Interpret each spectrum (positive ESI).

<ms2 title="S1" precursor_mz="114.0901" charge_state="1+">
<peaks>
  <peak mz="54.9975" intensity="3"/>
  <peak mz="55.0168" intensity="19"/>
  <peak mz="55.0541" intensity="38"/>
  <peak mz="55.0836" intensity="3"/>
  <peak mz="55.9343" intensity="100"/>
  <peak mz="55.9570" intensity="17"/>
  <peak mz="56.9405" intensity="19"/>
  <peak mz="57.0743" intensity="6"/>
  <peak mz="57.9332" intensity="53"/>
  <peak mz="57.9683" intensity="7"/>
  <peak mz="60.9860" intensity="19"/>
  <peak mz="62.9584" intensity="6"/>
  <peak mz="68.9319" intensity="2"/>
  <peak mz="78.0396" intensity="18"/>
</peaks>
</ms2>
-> Reads as inorganic or metal-containing ion. RT 10.6 min.

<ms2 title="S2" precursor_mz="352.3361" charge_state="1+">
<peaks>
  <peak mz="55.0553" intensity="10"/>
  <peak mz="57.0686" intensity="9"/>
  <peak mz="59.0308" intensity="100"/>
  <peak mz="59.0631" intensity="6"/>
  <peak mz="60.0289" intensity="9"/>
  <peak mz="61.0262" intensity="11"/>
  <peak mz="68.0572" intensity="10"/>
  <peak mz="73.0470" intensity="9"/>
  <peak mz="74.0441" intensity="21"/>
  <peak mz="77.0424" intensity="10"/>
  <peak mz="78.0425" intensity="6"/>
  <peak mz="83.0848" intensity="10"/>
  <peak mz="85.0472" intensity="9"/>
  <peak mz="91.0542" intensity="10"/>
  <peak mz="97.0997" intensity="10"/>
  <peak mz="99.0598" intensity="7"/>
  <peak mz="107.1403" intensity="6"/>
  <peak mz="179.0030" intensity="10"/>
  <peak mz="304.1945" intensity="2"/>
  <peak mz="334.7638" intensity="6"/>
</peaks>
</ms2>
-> By mass alone: 97.0997 C7H13+, 91.0542 C7H7+, 83.0848 C6H11+, 57.0686 C4H9+. No confident formula. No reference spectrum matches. RT 10.6 min.

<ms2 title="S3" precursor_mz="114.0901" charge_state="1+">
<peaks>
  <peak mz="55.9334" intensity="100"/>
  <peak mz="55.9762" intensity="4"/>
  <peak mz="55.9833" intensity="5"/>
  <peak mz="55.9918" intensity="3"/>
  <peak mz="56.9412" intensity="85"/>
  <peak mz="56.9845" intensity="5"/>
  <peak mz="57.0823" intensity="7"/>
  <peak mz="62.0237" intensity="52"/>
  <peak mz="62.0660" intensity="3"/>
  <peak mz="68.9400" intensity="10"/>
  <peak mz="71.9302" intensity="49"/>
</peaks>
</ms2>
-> Reads as inorganic or metal-containing ion. RT 10.5 min.

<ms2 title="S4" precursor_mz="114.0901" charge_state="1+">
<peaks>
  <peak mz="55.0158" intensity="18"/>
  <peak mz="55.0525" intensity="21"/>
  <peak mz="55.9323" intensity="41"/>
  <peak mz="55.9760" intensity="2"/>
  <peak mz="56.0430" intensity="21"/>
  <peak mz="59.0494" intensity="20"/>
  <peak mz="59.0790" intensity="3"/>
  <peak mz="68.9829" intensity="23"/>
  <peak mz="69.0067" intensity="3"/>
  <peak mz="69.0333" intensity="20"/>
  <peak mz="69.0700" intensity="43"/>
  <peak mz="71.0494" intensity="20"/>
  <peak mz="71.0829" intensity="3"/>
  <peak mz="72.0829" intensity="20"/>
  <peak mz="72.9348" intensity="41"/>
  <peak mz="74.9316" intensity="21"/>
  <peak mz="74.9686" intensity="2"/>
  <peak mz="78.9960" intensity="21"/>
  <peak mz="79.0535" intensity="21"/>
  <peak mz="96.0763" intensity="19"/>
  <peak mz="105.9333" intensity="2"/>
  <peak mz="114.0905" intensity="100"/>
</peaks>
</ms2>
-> Composition C6H12NO+; not identified further. RT 10.6 min.

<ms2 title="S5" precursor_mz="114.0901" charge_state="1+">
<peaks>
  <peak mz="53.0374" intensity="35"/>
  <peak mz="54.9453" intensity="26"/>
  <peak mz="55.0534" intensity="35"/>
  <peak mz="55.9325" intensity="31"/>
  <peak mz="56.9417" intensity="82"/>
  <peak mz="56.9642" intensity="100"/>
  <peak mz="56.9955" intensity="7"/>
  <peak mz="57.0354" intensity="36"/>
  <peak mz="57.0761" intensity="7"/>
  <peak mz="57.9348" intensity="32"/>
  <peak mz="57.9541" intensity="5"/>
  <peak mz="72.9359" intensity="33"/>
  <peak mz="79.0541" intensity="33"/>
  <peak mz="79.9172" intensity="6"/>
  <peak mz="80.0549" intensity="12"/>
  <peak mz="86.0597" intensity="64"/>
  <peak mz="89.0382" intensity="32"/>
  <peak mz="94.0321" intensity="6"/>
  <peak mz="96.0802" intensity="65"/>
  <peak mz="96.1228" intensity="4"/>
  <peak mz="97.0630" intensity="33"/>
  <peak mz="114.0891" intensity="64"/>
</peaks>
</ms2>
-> Ion C6H12NO+, likely [M+H]+ of C6H11NO; structure open. Some main peaks are unassigned, so the spectrum may be mixed. RT 10.7 min.

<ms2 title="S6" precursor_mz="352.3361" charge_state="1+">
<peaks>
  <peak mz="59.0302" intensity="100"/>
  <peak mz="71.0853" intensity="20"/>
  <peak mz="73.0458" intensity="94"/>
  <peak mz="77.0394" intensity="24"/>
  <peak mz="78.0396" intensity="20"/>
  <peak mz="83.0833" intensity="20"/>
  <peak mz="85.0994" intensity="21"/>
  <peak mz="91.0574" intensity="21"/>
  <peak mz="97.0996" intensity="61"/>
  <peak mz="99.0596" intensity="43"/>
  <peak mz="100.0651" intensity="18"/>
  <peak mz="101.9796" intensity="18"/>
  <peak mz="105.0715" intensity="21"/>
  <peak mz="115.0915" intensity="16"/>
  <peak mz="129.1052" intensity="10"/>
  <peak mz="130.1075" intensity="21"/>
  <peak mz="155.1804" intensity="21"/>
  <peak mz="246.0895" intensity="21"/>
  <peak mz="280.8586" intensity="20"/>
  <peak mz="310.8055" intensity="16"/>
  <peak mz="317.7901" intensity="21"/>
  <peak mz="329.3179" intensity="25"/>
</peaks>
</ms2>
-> By mass alone: 97.0996 C7H13+, 71.0853 C5H11+. No confident formula. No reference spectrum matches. RT 10.5 min.

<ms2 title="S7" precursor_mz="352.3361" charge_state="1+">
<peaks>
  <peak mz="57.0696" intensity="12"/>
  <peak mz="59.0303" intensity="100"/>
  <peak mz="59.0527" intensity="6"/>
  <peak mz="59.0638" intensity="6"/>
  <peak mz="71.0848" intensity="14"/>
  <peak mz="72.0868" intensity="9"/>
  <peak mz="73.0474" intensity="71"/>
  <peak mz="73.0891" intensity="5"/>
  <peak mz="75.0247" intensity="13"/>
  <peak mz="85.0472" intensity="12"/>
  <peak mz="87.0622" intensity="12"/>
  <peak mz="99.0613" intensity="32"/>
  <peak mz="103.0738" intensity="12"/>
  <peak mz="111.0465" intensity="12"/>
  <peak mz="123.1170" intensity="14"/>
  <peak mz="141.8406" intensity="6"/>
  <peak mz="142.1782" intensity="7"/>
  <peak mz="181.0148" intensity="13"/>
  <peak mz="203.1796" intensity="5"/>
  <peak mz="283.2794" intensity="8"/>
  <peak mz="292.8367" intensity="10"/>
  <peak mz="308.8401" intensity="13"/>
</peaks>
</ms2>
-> By mass alone: 71.0848 C5H11+, 57.0696 C4H9+. No confident formula. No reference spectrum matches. RT 10.8 min.

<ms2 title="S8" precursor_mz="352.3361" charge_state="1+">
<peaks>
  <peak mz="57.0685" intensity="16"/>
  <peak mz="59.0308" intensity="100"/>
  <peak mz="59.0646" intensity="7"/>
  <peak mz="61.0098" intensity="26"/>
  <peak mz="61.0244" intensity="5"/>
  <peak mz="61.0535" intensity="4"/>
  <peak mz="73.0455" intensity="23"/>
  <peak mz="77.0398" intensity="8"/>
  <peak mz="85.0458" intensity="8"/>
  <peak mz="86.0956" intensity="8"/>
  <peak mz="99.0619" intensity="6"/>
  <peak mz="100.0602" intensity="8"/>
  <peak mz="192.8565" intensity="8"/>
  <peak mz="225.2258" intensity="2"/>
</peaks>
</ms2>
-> By mass alone: 86.0956 C5H12N+, 57.0685 C4H9+. No confident formula. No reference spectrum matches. RT 10.7 min.

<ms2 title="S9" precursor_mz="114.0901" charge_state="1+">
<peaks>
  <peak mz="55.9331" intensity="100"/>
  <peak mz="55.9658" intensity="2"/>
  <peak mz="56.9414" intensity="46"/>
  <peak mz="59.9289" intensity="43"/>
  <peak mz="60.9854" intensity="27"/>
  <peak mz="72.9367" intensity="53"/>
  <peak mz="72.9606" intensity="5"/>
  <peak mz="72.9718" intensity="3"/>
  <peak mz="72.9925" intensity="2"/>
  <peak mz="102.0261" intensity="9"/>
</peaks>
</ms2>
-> Reads as inorganic or metal-containing ion. RT 10.7 min.

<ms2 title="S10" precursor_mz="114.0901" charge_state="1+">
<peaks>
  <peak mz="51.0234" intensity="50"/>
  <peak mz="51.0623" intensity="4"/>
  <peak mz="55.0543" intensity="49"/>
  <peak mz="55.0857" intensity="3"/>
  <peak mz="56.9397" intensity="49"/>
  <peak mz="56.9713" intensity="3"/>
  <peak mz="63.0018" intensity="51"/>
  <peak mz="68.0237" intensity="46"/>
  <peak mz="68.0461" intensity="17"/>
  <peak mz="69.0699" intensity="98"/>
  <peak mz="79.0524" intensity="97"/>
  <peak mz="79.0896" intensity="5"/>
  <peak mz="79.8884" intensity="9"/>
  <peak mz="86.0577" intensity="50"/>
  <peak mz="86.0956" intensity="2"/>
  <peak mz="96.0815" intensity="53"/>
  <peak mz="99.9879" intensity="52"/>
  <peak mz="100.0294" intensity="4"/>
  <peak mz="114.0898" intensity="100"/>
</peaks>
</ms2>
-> Composition C6H12NO+; not identified further. A better scan would help confirm this. RT 10.5 min.

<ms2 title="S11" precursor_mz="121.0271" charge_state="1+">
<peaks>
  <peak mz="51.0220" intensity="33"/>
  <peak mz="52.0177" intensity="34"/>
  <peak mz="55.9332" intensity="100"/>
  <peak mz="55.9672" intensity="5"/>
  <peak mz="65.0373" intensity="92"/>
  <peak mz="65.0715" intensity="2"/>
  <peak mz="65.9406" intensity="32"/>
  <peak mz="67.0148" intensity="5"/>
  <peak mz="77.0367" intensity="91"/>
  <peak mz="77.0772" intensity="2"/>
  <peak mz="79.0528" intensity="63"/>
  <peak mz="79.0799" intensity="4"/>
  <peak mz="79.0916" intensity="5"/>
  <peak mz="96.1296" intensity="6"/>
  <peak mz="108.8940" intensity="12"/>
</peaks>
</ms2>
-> Tentative composition C7H5O2+. Some main peaks are unassigned, so the spectrum may be mixed. RT 10.5 min.

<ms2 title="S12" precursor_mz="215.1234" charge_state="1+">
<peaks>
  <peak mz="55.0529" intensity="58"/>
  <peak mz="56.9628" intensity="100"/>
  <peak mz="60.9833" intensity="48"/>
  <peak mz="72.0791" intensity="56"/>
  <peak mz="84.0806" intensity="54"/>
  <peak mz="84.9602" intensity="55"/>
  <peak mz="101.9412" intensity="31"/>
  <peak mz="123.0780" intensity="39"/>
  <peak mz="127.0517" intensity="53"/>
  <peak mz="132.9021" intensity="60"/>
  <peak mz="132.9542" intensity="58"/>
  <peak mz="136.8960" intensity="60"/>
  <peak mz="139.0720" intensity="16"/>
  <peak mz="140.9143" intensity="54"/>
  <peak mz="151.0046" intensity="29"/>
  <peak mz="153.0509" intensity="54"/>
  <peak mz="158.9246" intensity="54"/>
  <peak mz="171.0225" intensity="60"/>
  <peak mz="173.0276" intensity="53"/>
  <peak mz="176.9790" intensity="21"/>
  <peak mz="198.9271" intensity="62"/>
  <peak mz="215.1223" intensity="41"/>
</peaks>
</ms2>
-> No confident formula. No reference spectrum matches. RT 10.7 min.

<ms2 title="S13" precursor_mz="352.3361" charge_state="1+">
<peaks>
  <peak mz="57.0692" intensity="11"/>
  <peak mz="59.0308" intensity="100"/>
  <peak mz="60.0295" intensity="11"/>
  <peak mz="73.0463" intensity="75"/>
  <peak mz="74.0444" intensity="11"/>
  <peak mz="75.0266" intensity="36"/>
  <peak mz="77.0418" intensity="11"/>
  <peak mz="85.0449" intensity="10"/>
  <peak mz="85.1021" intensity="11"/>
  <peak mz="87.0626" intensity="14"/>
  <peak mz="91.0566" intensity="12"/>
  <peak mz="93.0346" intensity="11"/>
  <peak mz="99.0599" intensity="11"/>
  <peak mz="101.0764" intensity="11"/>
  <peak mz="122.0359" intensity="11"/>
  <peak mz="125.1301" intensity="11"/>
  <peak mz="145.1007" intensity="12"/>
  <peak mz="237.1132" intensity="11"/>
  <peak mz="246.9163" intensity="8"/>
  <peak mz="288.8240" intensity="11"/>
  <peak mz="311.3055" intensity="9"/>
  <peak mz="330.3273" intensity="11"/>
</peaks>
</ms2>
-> By mass alone: 145.1007 C11H13+, 57.0692 C4H9+. No confident formula. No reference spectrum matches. RT 10.7 min.

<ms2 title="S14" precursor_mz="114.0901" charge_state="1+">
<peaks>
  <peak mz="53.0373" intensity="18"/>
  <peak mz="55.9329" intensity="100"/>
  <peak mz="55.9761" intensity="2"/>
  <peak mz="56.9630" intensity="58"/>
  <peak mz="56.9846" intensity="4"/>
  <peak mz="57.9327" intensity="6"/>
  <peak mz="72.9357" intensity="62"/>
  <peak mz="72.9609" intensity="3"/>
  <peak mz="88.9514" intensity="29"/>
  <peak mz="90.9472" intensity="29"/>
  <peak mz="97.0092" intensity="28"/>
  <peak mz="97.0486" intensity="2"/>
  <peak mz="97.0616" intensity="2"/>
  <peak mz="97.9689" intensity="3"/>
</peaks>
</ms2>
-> Reads as inorganic or metal-containing ion. RT 10.4 min.

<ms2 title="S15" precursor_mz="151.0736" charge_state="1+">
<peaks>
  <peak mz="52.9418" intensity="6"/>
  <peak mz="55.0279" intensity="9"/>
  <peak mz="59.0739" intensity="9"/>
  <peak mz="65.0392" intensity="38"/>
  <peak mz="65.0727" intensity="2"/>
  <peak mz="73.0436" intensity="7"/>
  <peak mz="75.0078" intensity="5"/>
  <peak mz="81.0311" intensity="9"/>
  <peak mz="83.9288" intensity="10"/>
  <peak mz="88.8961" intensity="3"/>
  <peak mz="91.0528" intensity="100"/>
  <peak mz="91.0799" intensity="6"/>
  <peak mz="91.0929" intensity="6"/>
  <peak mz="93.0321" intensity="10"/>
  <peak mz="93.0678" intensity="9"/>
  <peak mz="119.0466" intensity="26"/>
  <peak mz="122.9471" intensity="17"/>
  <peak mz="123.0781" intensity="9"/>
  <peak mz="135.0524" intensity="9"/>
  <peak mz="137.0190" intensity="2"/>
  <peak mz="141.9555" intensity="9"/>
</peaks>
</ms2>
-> Ion C9H11O2+, likely [M+H]+ of C9H10O2; structure open. A better scan would help confirm this. RT 10.4 min.
Annotated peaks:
m/z 93.0321 C6H5O+
m/z 91.0528 C7H7+
Ranked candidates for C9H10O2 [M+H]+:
2-Methoxy-4-vinylphenol, C=Cc1ccc(O)c(OC)c1: 0.21
Methyl p-toluate, COC(=O)c1ccc(C)cc1: 0.05
7-methoxy-5-methylbicyclo[3.2.0]hepta-3,6-dien-2-one, COC1=CC2(C)C=CC(=O)C12: 0.03
something else: 0.71

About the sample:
Organism or sample type: Brachypodium distachyon
MS platform: 6520 Quadrupole Time-of-Flight LC/MS
Material: plant growth solution
Strain: Bd21 and SBW25
Title: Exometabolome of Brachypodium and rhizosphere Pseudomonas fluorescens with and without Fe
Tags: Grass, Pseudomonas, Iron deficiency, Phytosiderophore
